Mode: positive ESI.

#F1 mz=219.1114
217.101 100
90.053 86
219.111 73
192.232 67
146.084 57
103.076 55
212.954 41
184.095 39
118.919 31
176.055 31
Ion formula probably C12H15N2O2+. This scan alone may not settle the call. Eluted at 48 s.

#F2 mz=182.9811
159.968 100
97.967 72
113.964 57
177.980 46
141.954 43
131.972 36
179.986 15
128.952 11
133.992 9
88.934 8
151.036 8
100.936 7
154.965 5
Reads as inorganic or metal-containing ion. Eluted at 61 s.

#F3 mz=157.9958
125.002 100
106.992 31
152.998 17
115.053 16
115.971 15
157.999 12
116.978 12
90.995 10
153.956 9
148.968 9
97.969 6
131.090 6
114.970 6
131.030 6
Reads as inorganic or metal-containing ion. This scan alone may not settle the call. Eluted at 91 s.

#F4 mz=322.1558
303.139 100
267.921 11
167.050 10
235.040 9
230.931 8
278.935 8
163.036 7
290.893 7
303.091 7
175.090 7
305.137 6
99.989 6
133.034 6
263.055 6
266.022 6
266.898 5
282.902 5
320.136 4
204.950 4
Ion formula probably C19H20N3O2+. This scan alone may not settle the call. Eluted at 116 s.

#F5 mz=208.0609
162.055 100 C9H8NO2+ (CH2O2 lost)
208.060 21 C10H10NO4+ (precursor)
190.051 14
163.056 13
161.097 9
145.048 7
191.048 6
84.959 5
143.038 5
150.097 4
174.979 3
C10H10NO4+; most likely C10H9NO4 as [M+H]+. No structure assigned. This scan alone may not settle the call. Eluted at 121 s.
Structure candidates for C10H9NO4 [M+H]+, most likely first: 2-(6-hydroxy-2-oxo-1,3-dihydroindol-3-yl)acetic acid, O=C(O)CC1C(=O)Nc2cc(O)ccc21: 0.07 | 2-(7-hydroxy-2-oxo-1,3-dihydroindol-3-yl)acetic acid, O=C(O)CC1C(=O)Nc2c(O)cccc21: 0.06 | 2-(5-hydroxy-2-oxo-1,3-dihydroindol-3-yl)acetic acid, O=C(O)CC1C(=O)Nc2ccc(O)cc21 (in silico): 0.04 | none of these: 0.83

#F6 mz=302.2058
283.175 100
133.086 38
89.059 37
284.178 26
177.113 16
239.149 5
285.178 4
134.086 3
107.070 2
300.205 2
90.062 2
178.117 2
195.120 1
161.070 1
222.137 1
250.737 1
Likely magnesium adduct ion: MgC16H31O2Na+. Eluted at 127 s.

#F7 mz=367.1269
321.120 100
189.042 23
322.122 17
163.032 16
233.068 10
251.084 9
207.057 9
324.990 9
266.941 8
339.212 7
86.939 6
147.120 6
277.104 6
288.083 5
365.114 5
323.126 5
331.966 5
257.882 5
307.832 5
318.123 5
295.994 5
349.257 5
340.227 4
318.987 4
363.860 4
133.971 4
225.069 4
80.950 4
Ion formula probably C20H19N2O5+. This scan alone may not settle the call. Eluted at 128 s.

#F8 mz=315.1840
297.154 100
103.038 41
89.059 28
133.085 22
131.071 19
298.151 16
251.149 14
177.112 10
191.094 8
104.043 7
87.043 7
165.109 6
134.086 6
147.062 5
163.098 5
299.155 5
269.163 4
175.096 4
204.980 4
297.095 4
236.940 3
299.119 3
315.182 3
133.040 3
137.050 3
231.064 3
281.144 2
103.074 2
Likely magnesium adduct ion: MgC15H31O3S+. Eluted at 128 s.

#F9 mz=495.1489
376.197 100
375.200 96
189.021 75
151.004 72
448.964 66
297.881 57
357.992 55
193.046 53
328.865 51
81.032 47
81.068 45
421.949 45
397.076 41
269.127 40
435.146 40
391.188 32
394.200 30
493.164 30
Ion formula probably C19H28KN4O9+. Another ion of the same compound would help confirm this. Eluted at 137 s.

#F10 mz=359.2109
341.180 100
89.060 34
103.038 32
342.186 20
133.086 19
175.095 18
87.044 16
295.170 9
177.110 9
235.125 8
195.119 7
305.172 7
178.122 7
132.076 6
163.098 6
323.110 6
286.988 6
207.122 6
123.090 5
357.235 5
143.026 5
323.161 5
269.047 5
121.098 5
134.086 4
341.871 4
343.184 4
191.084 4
Low-mass fragments fit 89.060 C4H9O2+, 87.044 C4H7O2+. Eluted at 142 s.

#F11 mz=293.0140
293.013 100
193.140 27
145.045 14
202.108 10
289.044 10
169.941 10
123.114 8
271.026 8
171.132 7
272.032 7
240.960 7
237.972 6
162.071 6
The ion is C9H10N4NaO2S2+. Another ion of the same compound would help confirm this. Eluted at 148 s.

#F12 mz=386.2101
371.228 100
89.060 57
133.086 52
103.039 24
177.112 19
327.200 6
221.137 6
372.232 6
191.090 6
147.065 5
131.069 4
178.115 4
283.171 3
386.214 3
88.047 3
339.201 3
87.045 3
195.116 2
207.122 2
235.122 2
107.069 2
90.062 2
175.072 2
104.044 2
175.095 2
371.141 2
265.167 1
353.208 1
Likely magnesium adduct ion: MgC13H34N2O9+. This scan alone may not settle the call. Eluted at 149 s.

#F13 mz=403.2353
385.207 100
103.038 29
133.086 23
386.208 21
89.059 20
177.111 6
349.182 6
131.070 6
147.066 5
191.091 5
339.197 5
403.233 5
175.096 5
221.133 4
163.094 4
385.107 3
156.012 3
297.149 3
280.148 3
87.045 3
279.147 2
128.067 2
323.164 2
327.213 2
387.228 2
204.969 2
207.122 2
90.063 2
Likely magnesium adduct ion: MgC14H36N4O6Na+. Eluted at 150 s.

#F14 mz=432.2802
415.253 100 C18H39O10+ (NH3 lost)
133.085 38 C6H13O3+ (piece *CCOCCOCCO)
89.059 37 C4H9O2+ (piece *CCOCCO)
432.279 36 C18H42NO10+ (precursor)
416.257 17
177.112 15 C8H17O4+ (piece *CCOCCOCCOCCO)
221.137 7 C10H21O5+ (piece *CCOCCOCCOCCOCCO)
417.262 4
371.226 3
283.176 3
327.203 2
134.090 2
87.043 2
265.167 2
309.189 1
372.229 1
Likely Nonaethylene glycol, OCCOCCOCCOCCOCCOCCOCCOCCOCCO (C18H38O10, [M+NH4]+). Class: Organooxygen compounds. Eluted at 154 s.
Structure candidates for C18H38O10 [M+NH4]+, most likely first: Nonaethylene glycol, OCCOCCOCCOCCOCCOCCOCCOCCOCCO: 0.87 | none of these: 0.13

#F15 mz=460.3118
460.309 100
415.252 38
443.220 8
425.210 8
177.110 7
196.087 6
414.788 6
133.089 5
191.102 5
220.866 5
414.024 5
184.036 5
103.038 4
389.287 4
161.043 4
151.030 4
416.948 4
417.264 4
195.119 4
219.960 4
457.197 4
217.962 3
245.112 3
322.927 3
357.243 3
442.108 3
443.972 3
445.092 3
Ion formula probably C20H46NO10+. This scan alone may not settle the call. Eluted at 155 s.

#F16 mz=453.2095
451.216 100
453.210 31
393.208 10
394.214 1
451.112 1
The ion is C18H38KO10+. Another ion of the same compound would help confirm this. Much of the strong signal is not assigned to this ion. Eluted at 156 s.

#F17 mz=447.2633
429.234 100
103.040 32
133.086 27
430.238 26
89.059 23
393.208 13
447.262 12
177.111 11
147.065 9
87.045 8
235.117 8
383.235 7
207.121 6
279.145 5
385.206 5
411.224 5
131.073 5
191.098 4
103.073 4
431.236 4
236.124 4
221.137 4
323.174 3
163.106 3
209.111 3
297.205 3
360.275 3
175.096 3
Low-mass fragments fit 133.086 C6H13O3+, 103.040 C4H7O3+, 89.059 C4H9O2+, 87.045 C4H7O2+. Eluted at 157 s.

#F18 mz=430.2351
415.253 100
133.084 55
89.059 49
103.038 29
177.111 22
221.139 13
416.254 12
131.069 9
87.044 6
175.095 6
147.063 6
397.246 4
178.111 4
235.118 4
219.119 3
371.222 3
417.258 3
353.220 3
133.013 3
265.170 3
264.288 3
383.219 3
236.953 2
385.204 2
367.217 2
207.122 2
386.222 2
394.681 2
Low-mass fragments fit 103.038 C4H7O3+, 89.059 C4H9O2+, 87.044 C4H7O2+. Eluted at 157 s.

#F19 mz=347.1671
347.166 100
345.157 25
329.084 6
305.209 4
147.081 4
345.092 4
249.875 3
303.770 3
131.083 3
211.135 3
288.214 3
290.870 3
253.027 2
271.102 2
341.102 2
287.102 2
Ion formula probably C14H28NaO8+. Another ion of the same compound would help confirm this. Eluted at 158 s.

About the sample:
Sample origin: Homo sapiens
Instrument: maXis
Study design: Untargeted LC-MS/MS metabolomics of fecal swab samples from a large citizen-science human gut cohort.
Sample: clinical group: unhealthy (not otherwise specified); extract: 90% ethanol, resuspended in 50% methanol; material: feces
Project: AmericanGut3K dataset
Keywords: Fecal
Repository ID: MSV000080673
